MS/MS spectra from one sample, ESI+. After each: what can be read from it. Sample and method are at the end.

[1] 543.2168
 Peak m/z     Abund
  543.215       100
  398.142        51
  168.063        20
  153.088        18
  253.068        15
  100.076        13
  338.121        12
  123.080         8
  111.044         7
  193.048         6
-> Ion formula probably C22H36N2NaO12+. This ion alone may not settle the call. RT 239 s.
Annotated peaks: 100.076 = C5H10NO+ | 111.044 = C6H7O2+ | 123.080 = C8H11O+ | 153.088 = C7H14NaO2+ | 168.063 = C6H11NNaO3+ | 193.048 = C8H10NaO4+ | 253.068 = C10H14NaO6+ | 338.121 = C14H21NNaO7+ | 398.142 = C16H25NNaO9+ loss of C6H11NO3 | 543.215 = C22H36N2NaO12+ (precursor)

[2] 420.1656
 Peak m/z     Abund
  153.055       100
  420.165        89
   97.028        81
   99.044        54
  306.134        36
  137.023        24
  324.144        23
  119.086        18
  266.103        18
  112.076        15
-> Ion C21H26NO8+, likely [M+H]+ of C21H25NO8; structure open. RT 240 s.
Annotated peaks: 97.028 = C5H5O2+ | 99.044 = C5H7O2+ | 112.076 = C6H10NO+ | 119.086 = C9H11+ | 137.023 = C7H5O3+ | 153.055 = C8H9O3+ | 266.103 = C13H16NO5+ loss of C8H10O3 | 306.134 = C16H20NO5+ loss of C5H6O3 | 324.144 = C16H22NO6+ loss of C5H4O2 | 420.165 = C21H26NO8+ (precursor)

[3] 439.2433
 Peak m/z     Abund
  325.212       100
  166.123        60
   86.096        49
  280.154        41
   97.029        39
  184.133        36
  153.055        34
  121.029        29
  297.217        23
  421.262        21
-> Small ions: 166.123 C10H16NO+, 153.055 C8H9O3+, 97.029 C5H5O2+, 86.096 C5H12N+. Possible markers: 86.096 (leucine or isoleucine immonium). Tentative formulas, best first: C22H35N2O7+ (score 0.31, explains 95%). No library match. RT 241 s.

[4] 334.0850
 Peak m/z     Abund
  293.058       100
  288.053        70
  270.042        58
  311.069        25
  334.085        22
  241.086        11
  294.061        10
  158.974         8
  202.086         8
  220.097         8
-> Formula: undetermined. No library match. RT 242 s.

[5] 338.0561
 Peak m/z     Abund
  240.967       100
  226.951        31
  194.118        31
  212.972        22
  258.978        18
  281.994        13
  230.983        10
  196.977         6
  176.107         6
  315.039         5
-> Likely inorganic or metal-containing ion. This scan alone may not settle the call. RT 242 s.

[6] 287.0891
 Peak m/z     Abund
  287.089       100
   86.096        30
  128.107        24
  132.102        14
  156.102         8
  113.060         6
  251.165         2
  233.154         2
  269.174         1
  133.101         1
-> Small ions: 156.102 C8H14NO2+, 132.102 C6H14NO2+, 128.107 C7H14NO+, 113.060 C6H9O2+, 86.096 C5H12N+. Possible markers: 86.096 (leucine or isoleucine immonium). Formula: undetermined. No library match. RT 244 s.

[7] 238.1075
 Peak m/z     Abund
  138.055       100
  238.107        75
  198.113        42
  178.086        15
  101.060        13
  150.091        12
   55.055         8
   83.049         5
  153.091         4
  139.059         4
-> Ion C12H16NO4+, likely [M]+ of C12H16NO4; structure open. RT 245 s.
Annotated peaks: 55.055 = C4H7+ loss of C8H9NO4 | 83.049 = C5H7O+ loss of C7H9NO3 | 101.060 = C5H9O2+ loss of C7H7NO2 | 138.055 = C7H8NO2+ loss of C5H8O2 | 150.091 = C9H12NO+ loss of C3H4O3 | 178.086 = C10H12NO2+ loss of C2H4O2 | 238.107 = C12H16NO4+ (precursor)
Structure candidates for C12H16NO4 [M]+, most likely first: 12% COC(=O)c1ccc[n+](CCCCC(=O)O)c1 (in silico) | 88% other

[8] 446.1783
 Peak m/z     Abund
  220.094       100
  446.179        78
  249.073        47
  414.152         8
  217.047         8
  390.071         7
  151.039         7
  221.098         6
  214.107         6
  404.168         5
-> Tentative formulas, best first: C21H29NNaO8+ (score 0.13, explains 86%). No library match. RT 245 s.

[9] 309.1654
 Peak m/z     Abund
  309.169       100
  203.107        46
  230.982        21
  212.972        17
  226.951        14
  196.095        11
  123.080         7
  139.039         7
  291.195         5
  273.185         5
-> Small ions: 123.080 C8H11O+. Formula: undetermined. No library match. RT 245 s.

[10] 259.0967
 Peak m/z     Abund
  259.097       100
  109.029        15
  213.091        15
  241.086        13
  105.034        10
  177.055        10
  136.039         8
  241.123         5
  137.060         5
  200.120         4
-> Ion formula C15H15O4+; adduct and structure open. This scan alone may not settle the call. RT 246 s.
Annotated peaks: 105.034 = C7H5O+ loss of C8H10O3 | 109.029 = C6H5O2+ loss of C9H10O2 | 137.060 = C8H9O2+ loss of C7H6O2 | 177.055 = C10H9O3+ loss of C5H6O | 213.091 = C14H13O2+ loss of CH2O2 | 241.086 = C15H13O3+ loss of H2O | 259.097 = C15H15O4+ (precursor)
Structure candidates for C15H14O4 [M+H]+, most likely first: 7% Isorhapontigenin, COc1cc(C=Cc2cc(O)cc(O)c2)ccc1O | 7% Rhapontigenin, COc1ccc(C=Cc2cc(O)cc(O)c2)cc1O | 4% COC1=CC(=O)CC12CCc1cccc(O)c1C2=O | 82% other

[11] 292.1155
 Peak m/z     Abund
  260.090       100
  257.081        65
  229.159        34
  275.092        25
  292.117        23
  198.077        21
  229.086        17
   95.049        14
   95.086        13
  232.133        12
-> Ion C13H19NNaO5+, likely [M+Na]+ of C13H19NO5; structure open. RT 246 s.

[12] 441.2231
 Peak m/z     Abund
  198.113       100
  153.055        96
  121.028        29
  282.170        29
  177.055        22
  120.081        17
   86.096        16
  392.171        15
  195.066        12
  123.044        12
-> Tentative formulas, best first: C21H33N2O8+ (score 0.57, explains 96%). Assuming C21H33N2O8+: fragments: 392.171 C20H26NO7+, 282.170 C15H24NO4+, 198.113 C10H16NO3+, 195.066 C10H11O4+, 177.055 C10H9O3+, 153.055 C8H9O3+, 123.044 C7H7O2+, 121.028 C7H5O2+, 120.081 C8H10N+, 86.096 C5H12N+. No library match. RT 246 s.

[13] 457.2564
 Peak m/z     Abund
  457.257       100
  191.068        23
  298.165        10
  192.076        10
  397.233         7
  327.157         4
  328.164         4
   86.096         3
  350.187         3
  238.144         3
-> Small ions: 86.096 C5H12N+. Formula: undetermined. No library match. RT 247 s.

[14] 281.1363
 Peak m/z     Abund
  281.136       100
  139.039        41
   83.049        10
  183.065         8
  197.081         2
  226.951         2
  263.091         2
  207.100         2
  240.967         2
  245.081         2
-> Ion formula probably C13H22NaO5+. This ion alone may not settle the call. RT 247 s.
Annotated peaks: 83.049 = C5H7O+ loss of C8H15NaO4 | 139.039 = C7H7O3+ loss of C6H15NaO2 | 183.065 = C9H11O4+ loss of C4H11NaO | 197.081 = C10H13O4+ loss of C3H9NaO | 207.100 = C10H16NaO3+ loss of C3H6O2 | 281.136 = C13H22NaO5+ (precursor)

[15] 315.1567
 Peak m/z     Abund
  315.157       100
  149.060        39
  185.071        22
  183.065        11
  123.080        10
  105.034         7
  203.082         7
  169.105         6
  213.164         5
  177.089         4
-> Ion formula probably C17H24NaO4+. This ion alone may not settle the call. RT 248 s.
Annotated peaks: 105.034 = C7H5O+ | 123.080 = C8H11O+ loss of C9H13NaO3 | 149.060 = C9H9O2+ loss of C8H15NaO2 | 177.089 = C9H14NaO2+ loss of C8H10O2 | 183.065 = C9H11O4+ loss of C8H13Na | 213.164 = C16H21+ loss of CH3NaO4 | 315.157 = C17H24NaO4+ (precursor)

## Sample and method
Sample origin: Alternaria
Mass spectrometer: Q Exactive
Sample metadata: material: fungal culture extract; method: C18 reverse phase, positive ESI, Q Exactive; extract: ethyl acetate; time: 3 weeks
Dataset: Chemical and Genetic Fungal Diversity
MassIVE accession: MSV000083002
